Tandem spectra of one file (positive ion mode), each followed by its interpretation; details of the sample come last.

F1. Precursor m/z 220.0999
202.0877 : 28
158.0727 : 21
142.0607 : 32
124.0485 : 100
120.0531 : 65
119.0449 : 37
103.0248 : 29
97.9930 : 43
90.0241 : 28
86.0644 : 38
Precursor loses H2O to 202.0877. RT = 0.6 min

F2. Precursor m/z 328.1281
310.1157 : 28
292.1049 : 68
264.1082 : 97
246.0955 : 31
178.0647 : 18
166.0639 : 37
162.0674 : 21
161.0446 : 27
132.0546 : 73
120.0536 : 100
Precursor loses H2O to 310.1157. RT = 0.6 min

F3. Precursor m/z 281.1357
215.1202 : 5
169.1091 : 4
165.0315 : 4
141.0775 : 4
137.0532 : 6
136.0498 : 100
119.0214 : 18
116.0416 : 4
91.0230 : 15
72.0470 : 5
Tentative composition C11H17N6O3+. Estimated probability 0.65. RT = 0.6 min.
Peak assignments: m/z 169.1091 C7H13N4O+ loss of C4H4N2O2; m/z 136.0498 C6H6N3O+ loss of C5H11N3O2

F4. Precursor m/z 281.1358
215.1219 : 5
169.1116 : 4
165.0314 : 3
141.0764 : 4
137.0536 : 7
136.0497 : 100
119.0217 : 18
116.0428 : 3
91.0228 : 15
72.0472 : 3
Tentative composition C11H17N6O3+. Estimated probability 0.65. RT = 0.7 min.
Peak assignments: m/z 141.0764 C5H9N4O+ loss of C6H8N2O2; m/z 136.0497 C6H6N3O+ loss of C5H11N3O2

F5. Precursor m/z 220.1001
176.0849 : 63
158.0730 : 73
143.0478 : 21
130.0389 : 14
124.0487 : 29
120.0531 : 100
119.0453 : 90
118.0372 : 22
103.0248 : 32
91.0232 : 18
Unassigned. RT = 0.7 min

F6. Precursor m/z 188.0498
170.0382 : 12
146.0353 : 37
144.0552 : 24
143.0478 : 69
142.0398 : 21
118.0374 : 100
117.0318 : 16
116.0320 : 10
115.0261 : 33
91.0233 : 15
Precursor loses H2O to 170.0382. RT = 0.7 min

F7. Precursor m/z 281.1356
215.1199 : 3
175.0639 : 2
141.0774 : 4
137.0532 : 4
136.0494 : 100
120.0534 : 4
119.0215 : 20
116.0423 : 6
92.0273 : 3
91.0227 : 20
Tentative composition C11H17N6O3+. Estimated probability 0.65. RT = 0.8 min.
Peak assignments: m/z 141.0774 C5H9N4O+ loss of C6H8N2O2

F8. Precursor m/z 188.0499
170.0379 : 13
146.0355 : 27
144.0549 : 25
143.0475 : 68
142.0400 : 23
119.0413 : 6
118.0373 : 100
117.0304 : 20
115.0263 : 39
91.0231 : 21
Precursor loses H2O to 170.0379. RT = 0.8 min

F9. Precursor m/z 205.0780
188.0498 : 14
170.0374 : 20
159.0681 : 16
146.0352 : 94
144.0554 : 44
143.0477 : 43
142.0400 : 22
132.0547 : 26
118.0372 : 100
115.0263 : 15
Precursor loses NH3 to 188.0498. RT = 0.8 min

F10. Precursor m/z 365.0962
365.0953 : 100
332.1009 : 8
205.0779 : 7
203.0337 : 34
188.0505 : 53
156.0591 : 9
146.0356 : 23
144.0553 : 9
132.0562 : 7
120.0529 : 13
Small ions: 144.0553 C8H6N3+. RT = 0.9 min

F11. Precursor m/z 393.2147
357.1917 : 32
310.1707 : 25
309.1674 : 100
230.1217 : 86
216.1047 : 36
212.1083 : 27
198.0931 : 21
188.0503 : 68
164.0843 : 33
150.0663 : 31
Precursor loses 2 H2O to 357.1917. RT = 1.0 min

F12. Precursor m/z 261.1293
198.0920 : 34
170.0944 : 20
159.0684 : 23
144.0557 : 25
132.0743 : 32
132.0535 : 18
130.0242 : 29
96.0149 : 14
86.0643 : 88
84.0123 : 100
No confident match or formula. RT = 1.0 min

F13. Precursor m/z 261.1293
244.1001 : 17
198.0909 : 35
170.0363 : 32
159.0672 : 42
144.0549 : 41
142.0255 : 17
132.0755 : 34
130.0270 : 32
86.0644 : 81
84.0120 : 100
Unknown. RT = 1.0 min

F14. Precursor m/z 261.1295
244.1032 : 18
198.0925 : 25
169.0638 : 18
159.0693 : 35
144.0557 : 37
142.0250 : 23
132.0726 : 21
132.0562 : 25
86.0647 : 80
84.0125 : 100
Precursor loses NH3 to 244.1032. RT = 1.1 min

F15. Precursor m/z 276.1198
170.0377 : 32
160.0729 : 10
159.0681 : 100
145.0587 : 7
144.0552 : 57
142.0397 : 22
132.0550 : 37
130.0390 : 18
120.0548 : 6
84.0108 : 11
Small ions: 144.0552 C8H6N3+, 132.0550 C7H6N3+, 120.0548 C6H6N3+. RT = 1.1 min

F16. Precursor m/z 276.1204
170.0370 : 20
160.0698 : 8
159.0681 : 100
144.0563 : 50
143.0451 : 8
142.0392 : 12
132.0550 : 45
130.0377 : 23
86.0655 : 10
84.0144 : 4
Small ions: 143.0451 C5H7N2O3+, 132.0550 C7H6N3+. RT = 1.2 min

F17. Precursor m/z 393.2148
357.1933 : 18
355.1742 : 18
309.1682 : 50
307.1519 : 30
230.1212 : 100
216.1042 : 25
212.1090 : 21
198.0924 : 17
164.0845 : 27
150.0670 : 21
Precursor loses 2 H2O to 357.1933. RT = 1.2 min

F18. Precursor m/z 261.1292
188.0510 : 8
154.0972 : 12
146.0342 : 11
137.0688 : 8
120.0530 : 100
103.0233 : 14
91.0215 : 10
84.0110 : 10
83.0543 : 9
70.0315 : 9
Unassigned. RT = 1.5 min

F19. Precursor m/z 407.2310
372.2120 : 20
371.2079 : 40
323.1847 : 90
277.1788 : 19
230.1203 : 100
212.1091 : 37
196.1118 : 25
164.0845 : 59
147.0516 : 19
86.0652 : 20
Precursor loses 2 H2O to 371.2079. RT = 2.1 min

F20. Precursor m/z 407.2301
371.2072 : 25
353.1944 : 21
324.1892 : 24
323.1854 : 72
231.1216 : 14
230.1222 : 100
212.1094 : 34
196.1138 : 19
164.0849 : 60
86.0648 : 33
Precursor loses 2 H2O to 371.2072. RT = 2.1 min

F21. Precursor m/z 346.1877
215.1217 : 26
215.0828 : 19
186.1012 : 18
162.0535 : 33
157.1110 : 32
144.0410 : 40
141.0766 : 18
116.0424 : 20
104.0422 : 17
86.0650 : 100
Small ions: 141.0766 C5H9N4O+. RT = 2.2 min

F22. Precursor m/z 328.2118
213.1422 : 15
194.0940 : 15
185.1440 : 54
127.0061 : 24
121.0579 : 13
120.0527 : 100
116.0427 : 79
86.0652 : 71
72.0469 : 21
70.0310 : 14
No confident match or formula. RT = 2.2 min

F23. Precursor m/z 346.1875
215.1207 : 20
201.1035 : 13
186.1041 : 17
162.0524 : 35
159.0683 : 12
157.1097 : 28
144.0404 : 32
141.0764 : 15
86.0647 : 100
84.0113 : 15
Small ions: 141.0764 C5H9N4O+. RT = 2.3 min

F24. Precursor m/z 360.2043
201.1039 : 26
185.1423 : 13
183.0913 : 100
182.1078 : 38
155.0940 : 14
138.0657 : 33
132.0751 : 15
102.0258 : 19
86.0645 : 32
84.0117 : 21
Small ions: 138.0657 C6H8N3O+. RT = 2.3 min

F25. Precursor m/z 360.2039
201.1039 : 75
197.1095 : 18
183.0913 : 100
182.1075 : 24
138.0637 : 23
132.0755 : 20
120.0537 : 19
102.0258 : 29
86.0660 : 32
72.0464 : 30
Unknown. RT = 2.3 min

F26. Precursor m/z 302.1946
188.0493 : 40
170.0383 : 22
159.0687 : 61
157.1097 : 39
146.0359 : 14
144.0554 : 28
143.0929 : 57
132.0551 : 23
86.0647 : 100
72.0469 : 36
No annotation. RT = 2.4 min

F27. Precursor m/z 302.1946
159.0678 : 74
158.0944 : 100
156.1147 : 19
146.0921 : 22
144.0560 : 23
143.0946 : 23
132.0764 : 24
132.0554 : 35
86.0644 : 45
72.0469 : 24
Not annotated. RT = 2.5 min

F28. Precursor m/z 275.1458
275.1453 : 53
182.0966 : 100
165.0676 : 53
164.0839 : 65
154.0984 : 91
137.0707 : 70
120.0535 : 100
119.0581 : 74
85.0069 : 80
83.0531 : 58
Unknown. RT = 2.6 min

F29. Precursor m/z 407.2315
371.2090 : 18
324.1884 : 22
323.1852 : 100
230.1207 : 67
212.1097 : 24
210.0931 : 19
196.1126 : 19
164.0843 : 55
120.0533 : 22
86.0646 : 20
Precursor loses 2 H2O to 371.2090. RT = 2.6 min

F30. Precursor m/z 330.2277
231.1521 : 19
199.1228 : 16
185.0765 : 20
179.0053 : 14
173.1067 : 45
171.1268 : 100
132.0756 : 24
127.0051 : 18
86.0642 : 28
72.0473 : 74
Tentative composition C17H32NO5+. A better scan would help confirm this. Some main peaks are unassigned, so the spectrum may be mixed. RT = 2.6 min

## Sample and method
Organism: Clitocybe salmonilamella
Mass spectrometer: impact HD
Sample metadata: material: mushroom fruiting body tissue; setting: wild collected, mushroom festival, rural; extract: methanol
Title: Mount Pisgah Mushrooms 2019 Samples
Tags: Mushrooms, Mount Pisgah
MassIVE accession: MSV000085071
